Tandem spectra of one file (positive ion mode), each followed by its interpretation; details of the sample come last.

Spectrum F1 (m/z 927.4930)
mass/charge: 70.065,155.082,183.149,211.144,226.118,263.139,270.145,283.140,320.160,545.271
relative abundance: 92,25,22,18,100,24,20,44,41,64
annotation: C4H8N+,C7H11N2O2+,C10H19N2O+,C11H19N2O2+,C10H16N3O3+,C14H19N2O3+,C12H20N3O4+,C12H19N4O4+,C16H22N3O4+,-
ID: Ion formula probably C44H67N10O12+. tR 3.5 min.

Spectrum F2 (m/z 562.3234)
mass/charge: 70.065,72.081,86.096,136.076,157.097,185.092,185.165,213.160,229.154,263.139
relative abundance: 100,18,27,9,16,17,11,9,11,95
annotation: C4H8N+,C4H10N+,C5H12N+,C8H10NO+,C7H13N2O2+,C8H13N2O3+,C10H21N2O+,C11H21N2O2+,C11H21N2O3+,C14H19N2O3+
ID: Ion C28H44N5O7+, likely [M+H]+ of C28H43N5O7; structure open. Class: Polypeptides. tR 3.6 min.
Chance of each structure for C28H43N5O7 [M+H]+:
CC(C)CC(N)C(=O)NC(C(=O)NC(CO)C(=O)N1CCCC1C(=O)NC(Cc1ccccc1)C(=O)O)C(C)C (in silico), p=0.11
CCC(C)C(NC(=O)C(CO)NC(=O)C1CCCN1C(=O)C(Cc1ccccc1)NC(=O)C(N)C(C)C)C(=O)O, p=0.10
not listed, p=0.79

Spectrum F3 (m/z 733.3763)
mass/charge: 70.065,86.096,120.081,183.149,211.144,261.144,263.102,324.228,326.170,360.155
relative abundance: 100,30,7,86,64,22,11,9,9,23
annotation: C4H8N+,C5H12N+,C8H10N+,C10H19N2O+,C11H19N2O2+,C11H21N2O5+,C13H15N2O4+,C17H30N3O3+,C15H24N3O5+,C18H22N3O5+
ID: Ion C35H53N6O11+, likely [M+H]+ of C35H52N6O11; structure open. tR 3.5 min.

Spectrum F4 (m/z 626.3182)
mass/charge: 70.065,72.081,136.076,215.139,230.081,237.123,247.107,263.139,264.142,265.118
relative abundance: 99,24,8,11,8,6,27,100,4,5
annotation: C4H8N+,C4H10N+,C8H10NO+,C10H19N2O3+,C13H12NO3+,C12H17N2O3+,C13H15N2O3+,C14H19N2O3+,-,C13H17N2O4+
ID: Ion formula probably C32H44N5O8+. tR 3.6 min.

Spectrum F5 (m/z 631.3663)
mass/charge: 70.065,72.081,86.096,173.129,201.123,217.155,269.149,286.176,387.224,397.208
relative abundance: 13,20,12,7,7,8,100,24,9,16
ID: Candidate ion formulas, none certain: C28H51N6O10+ (score 0.73, explains 94%). If right, neutral C28H50N6O10, [M+H]+. Assuming C28H51N6O10+: fragments: 387.224 C17H31N4O6+, 286.176 C13H24N3O4+, 269.149 C13H21N2O4+, 217.155 C10H21N2O3+, 201.123 C9H17N2O3+, 173.129 C8H17N2O2+, 86.096 C5H12N+, 72.081 C4H10N+, 70.065 C4H8N+. tR 3.7 min.

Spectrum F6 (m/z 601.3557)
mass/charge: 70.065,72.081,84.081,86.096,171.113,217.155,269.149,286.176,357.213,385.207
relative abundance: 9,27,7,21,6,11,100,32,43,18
annotation: C4H8N+,C4H10N+,C5H10N+,C5H12N+,C8H15N2O2+,C10H21N2O3+,C13H21N2O4+,C13H24N3O4+,-,C17H29N4O6+
ID: Ion formula probably C27H49N6O9+. tR 3.7 min.

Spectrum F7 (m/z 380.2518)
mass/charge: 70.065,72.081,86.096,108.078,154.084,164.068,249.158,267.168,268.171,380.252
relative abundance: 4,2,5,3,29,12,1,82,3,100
annotation: C4H8N+,-,C5H12N+,-,C6H13NNaO2+,C7H11NNaO2+,-,C12H24N2NaO3+,-,C18H35N3NaO4+ (precursor)
ID: Ion C18H35N3NaO4+, likely [M+Na]+ of C18H35N3O4; structure open. tR 3.6 min.

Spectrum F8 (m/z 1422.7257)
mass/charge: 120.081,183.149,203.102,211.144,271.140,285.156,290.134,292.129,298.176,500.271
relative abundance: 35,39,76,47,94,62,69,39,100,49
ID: Fragments with one fitting formula: 120.081 C8H10N+. tR 3.6 min.

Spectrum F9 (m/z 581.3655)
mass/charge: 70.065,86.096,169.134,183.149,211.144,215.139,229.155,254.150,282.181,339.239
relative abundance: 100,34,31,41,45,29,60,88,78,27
annotation: C4H8N+,C5H12N+,C9H17N2O+,C10H19N2O+,C11H19N2O2+,C10H19N2O3+,C11H21N2O3+,C12H20N3O3+,C14H24N3O3+,C17H31N4O3+
ID: Ion C28H49N6O7+, likely [M+H]+ of C28H48N6O7; structure open. tR 3.5 min.

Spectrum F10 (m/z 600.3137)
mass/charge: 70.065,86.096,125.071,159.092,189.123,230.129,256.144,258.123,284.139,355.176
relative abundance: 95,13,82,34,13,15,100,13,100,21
annotation: C4H8N+,C5H12N+,C6H9N2O+,C10H11N2+,C8H17N2O3+,C13H16N3O+,C15H18N3O+,C14H16N3O2+,C16H18N3O2+,C19H23N4O3+
ID: Ion C29H42N7O7+, likely [M+H]+ of C29H41N7O7; structure open. tR 3.5 min.

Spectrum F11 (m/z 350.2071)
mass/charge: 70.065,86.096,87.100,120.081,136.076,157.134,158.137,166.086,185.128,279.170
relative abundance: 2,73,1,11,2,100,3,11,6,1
annotation: -,C5H12N+,-,C8H10N+,-,C8H17N2O+,-,C9H12NO2+,C9H17N2O2+,-
ID: Likely Ile-Ala-Phe, CCC(C)C(N)C(=O)NC(C)C(=O)NC(Cc1ccccc1)C(=O)O or a close isomer (C18H27N3O4, [M+H]+). Class: Polypeptides. tR 3.4 min.
Chance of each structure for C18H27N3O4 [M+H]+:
Ile-Ala-Phe, CCC(C)C(N)C(=O)NC(C)C(=O)NC(Cc1ccccc1)C(=O)O, p=0.71
Leu-Ala-Phe, CC(C)CC(N)C(=O)NC(C)C(=O)NC(Cc1ccccc1)C(=O)O, p=0.06
not listed, p=0.23

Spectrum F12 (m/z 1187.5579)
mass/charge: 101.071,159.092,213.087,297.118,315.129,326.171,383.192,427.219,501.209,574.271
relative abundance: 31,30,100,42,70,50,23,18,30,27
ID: Fragments with one fitting formula: 159.092 C10H11N2+, 101.071 C4H9N2O+. tR 3.6 min.

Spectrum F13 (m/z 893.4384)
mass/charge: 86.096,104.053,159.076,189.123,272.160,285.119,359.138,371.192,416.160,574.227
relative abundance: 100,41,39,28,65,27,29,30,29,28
annotation: C5H12N+,-,C6H11N2O3+,C8H17N2O3+,C12H22N3O4+,-,C20H17N5O2+•,-,C24H22N3O4+,-
ID: Ion formula probably C44H61N8O12+. This ion alone may not settle the call. tR 3.4 min.

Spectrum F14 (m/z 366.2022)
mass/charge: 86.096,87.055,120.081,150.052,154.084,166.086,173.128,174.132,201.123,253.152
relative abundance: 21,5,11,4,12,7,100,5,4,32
annotation: C5H12N+,C3H7N2O+,C8H10N+,-,-,C9H12NO2+,C8H17N2O2+,-,-,-
ID: Tentatively Ser-Leu-Phe, CC(C)CC(NC(=O)C(N)CO)C(=O)NC(Cc1ccccc1)C(=O)O or a related isomer (C18H27N3O5, [M+H]+). tR 3.4 min.
Chance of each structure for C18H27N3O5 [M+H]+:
Ser-Leu-Phe, CC(C)CC(NC(=O)C(N)CO)C(=O)NC(Cc1ccccc1)C(=O)O, p=0.26
Ser-Ile-Phe, CCC(C)C(NC(=O)C(N)CO)C(=O)NC(Cc1ccccc1)C(=O)O, p=0.07
not listed, p=0.67

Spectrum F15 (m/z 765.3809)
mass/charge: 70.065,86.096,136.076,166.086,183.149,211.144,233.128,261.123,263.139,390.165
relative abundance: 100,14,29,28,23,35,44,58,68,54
annotation: C4H8N+,C5H12N+,C8H10NO+,C9H12NO2+,C10H19N2O+,C11H19N2O2+,C13H17N2O2+,C14H17N2O3+,C14H19N2O3+,C19H24N3O6+
ID: Ion formula probably C39H53N6O10+. tR 3.6 min.

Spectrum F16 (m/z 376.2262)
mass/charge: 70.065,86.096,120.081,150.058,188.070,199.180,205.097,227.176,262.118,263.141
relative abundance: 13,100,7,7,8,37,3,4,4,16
annotation: C4H8N+,C5H12N+,C8H10N+,C5H12NO2S+,C11H10NO2+,C11H23N2O+,-,-,-,-
ID: Tentatively Leu-Ile-Met, CCC(C)C(NC(=O)C(N)CC(C)C)C(=O)NC(CCSC)C(=O)O or a related isomer (C17H33N3O4S, [M+H]+). tR 3.4 min.

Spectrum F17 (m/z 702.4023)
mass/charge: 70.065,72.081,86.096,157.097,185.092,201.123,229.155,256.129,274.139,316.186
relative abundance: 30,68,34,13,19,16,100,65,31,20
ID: Fragments with one fitting formula: 157.097 C7H13N2O2+, 86.096 C5H12N+, 72.081 C4H10N+, 70.065 C4H8N+. Candidate ion formulas, none certain: C40H53FN5O5+ (score 0.23, explains 100%). tR 3.4 min.

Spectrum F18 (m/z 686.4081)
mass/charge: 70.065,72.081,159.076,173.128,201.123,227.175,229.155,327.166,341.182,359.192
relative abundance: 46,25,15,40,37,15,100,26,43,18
annotation: C4H8N+,C4H10N+,C6H11N2O3+,C8H17N2O2+,C9H17N2O3+,C12H23N2O2+,C11H21N2O3+,C14H23N4O5+,C15H25N4O5+,C15H27N4O6+
ID: Ion formula probably C31H56N7O10+. The call may need more than this one scan. tR 3.5 min.

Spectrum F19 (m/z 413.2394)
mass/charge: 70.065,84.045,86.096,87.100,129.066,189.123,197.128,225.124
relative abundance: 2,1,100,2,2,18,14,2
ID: Candidate ion formulas, none certain: C19H33N4O6+ (score 0.80, explains 94%). If right, neutral C19H32N4O6, [M+H]+. Assuming C19H33N4O6+: fragments: 197.128 C10H17N2O2+, 189.123 C8H17N2O3+, 86.096 C5H12N+. tR 3.6 min.

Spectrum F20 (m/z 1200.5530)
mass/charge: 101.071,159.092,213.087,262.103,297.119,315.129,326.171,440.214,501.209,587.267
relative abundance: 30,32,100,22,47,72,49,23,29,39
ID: Fragments with one fitting formula: 159.092 C10H11N2+, 101.071 C4H9N2O+. tR 3.5 min.

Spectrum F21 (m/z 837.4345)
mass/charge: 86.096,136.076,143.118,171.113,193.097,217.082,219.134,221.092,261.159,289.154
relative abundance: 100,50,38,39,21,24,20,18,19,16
annotation: C5H12N+,C8H10NO+,C7H15N2O+,C8H15N2O2+,C10H13N2O2+,C8H13N2O5+,C9H19N2O4+,C11H13N2O3+,C15H21N2O2+,C16H21N2O3+
ID: Ion formula probably C38H61N8O13+. tR 3.6 min.

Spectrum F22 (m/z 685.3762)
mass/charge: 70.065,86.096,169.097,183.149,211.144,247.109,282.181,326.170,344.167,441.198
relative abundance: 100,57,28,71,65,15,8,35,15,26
annotation: C4H8N+,C5H12N+,C8H13N2O2+,C10H19N2O+,C11H19N2O2+,C13H15N2O3+,C14H24N3O3+,C15H24N3O5+,C11H26N3O9+,C19H29N4O8+
ID: Ion formula probably C31H53N6O11+. tR 3.6 min.
Chance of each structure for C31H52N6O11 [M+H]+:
CCC(C)C(NC(=O)C1CCCN1C(=O)C(CCC(=O)O)NC(=O)C(N)C(C)C)C(=O)NC(CC(=O)O)C(=O)NC(CC(C)C)C(=O)O (in silico), p=0.11
not listed, p=0.89

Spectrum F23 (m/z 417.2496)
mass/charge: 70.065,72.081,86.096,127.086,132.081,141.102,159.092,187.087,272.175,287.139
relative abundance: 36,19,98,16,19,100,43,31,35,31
annotation: C4H8N+,C4H10N+,C5H12N+,C6H11N2O+,C9H10N+,C7H13N2O+,C10H11N2+,C11H11N2O+,C16H22N3O+,C16H19N2O3+
ID: Tentatively CC(C)CC(N)C(=O)NC(Cc1c[nH]c2ccccc12)C(=O)NC(C(=O)O)C(C)C or a related isomer (C22H32N4O4, [M+H]+). tR 3.7 min.
Chance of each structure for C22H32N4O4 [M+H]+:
CC(C)CC(N)C(=O)NC(Cc1c[nH]c2ccccc12)C(=O)NC(C(=O)O)C(C)C, p=0.28
CCC(C)C(N)C(=O)NC(Cc1c[nH]c2ccccc12)C(=O)NC(C(=O)O)C(C)C, p=0.09
not listed, p=0.63

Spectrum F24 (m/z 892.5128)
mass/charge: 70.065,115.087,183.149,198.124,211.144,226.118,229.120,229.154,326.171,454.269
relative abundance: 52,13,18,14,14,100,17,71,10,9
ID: Fragments with one fitting formula: 115.087 C5H11N2O+, 70.065 C4H8N+. tR 3.4 min.

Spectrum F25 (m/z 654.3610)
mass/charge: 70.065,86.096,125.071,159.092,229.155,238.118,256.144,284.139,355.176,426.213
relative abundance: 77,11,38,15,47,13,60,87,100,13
annotation: C4H8N+,C5H12N+,C6H9N2O+,C10H11N2+,C11H21N2O3+,C11H16N3O3+,C15H18N3O+,C16H18N3O2+,-,C22H28N5O4+
ID: Ion formula probably C33H48N7O7+. tR 3.7 min.

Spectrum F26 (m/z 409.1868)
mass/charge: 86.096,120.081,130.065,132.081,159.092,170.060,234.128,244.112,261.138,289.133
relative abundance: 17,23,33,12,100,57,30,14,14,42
annotation: C5H12N+,C8H10N+,C9H8N+,C9H10N+,C10H11N2+,C11H8NO+,C17H16N+,C18H14N+,C18H17N2+,C19H17N2O+
ID: Likely NC(Cc1c[nH]c2ccccc12)C(=O)NC(Cc1ccccc1)C(=O)NCC(=O)O or a close isomer (C22H24N4O4, [M+H]+). Class: Polypeptides. tR 3.4 min.
Chance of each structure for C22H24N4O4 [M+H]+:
NC(Cc1c[nH]c2ccccc12)C(=O)NC(Cc1ccccc1)C(=O)NCC(=O)O, p=0.82
not listed, p=0.18

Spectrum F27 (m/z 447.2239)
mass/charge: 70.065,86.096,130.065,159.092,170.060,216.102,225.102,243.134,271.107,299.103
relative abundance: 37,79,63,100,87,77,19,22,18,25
annotation: C4H8N+,C5H12N+,C9H8N+,C10H11N2+,C11H8NO+,C13H14NO2+,C14H13N2O+,C11H19N2O4+,C15H15N2O3+,C16H15N2O4+
ID: Tentatively CCC(C)C(NC(=O)C(CCC(=O)O)NC(=O)C(N)Cc1c[nH]c2ccccc12)C(=O)O or a related isomer (C22H30N4O6, [M+H]+). Class: Polypeptides. tR 3.7 min.
Chance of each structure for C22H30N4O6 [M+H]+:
CCC(C)C(NC(=O)C(CCC(=O)O)NC(=O)C(N)Cc1c[nH]c2ccccc12)C(=O)O, p=0.25
CC(C)CC(NC(=O)C(CCC(=O)O)NC(=O)C(N)Cc1c[nH]c2ccccc12)C(=O)O, p=0.06
not listed, p=0.69

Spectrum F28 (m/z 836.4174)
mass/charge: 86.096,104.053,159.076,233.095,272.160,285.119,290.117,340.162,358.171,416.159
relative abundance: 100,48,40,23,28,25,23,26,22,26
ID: Fragments with one fitting formula: 159.076 C6H11N2O3+, 86.096 C5H12N+. tR 3.5 min.

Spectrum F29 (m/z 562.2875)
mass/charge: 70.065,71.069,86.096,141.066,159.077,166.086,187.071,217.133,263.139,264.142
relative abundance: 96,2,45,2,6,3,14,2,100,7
annotation: C4H8N+,-,C5H12N+,-,C6H11N2O3+,-,C7H11N2O4+,-,C14H19N2O3+,-
ID: Ion formula probably C27H40N5O8+. tR 3.5 min.
Chance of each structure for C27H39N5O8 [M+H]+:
CC(C)CC(NC(=O)C(CC(=O)O)NC(=O)C(C)N)C(=O)N1CCCC1C(=O)NC(Cc1ccccc1)C(=O)O, p=0.09
CC(C)CC(NC(=O)C(C)NC(=O)C(N)CC(=O)O)C(=O)N1CCCC1C(=O)NC(Cc1ccccc1)C(=O)O (in silico), p=0.06
CCC(C)C(NC(=O)CNC(=O)C(N)CCC(=O)O)C(=O)N1CCCC1C(=O)NC(Cc1ccccc1)C(=O)O (in silico), p=0.03
not listed, p=0.82

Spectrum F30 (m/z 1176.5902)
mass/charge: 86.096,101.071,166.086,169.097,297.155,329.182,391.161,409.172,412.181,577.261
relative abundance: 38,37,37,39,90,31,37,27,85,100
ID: Fragments with one fitting formula: 169.097 C8H13N2O2+, 166.086 C9H12NO2+, 101.071 C4H9N2O+, 86.096 C5H12N+. tR 3.5 min.

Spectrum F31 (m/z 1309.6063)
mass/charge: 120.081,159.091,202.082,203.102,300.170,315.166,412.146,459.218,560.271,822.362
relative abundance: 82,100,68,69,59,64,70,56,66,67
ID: Fragments with one fitting formula: 159.091 C10H11N2+, 120.081 C8H10N+. tR 3.6 min.

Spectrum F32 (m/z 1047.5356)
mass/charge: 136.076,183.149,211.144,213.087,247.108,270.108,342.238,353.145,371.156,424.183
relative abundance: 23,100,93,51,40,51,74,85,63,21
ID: Fragments with one fitting formula: 136.076 C8H10NO+. tR 3.5 min.

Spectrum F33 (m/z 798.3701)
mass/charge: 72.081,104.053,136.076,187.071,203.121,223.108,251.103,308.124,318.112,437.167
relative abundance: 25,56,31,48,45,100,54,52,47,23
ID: Fragments with one fitting formula: 136.076 C8H10NO+, 72.081 C4H10N+. tR 3.5 min.

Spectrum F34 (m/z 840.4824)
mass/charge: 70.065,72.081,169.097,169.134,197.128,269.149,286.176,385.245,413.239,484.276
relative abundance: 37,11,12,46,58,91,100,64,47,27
annotation: C4H8N+,C4H10N+,C8H13N2O2+,C9H17N2O+,C10H17N2O2+,C13H21N2O4+,C13H24N3O4+,C18H33N4O5+,C19H33N4O6+,-
ID: Ion formula probably C38H66N9O12+. tR 3.5 min.

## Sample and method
Species named by the depositors: Mammalia
Acquired on: Q Exactive
Study design: Fecal samples from 101 individuals of 25 zoo mammal species were profiled by untargeted LC-MS/MS, together with digested food samples and blanks. The study asks whether differences in gut microbiome composition between host species translate into differences in metabolome, and how host phylogeny, diet and gut morphology relate to it.
Preparation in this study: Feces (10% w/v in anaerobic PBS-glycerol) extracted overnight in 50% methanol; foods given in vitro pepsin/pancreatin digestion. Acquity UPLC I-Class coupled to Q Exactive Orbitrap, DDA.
Extract: 50% methanol
Method: LC-MS/MS, Q Exactive, DDA
Material: in vitro digested food
Dataset: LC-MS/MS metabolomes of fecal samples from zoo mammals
Keywords: Feces
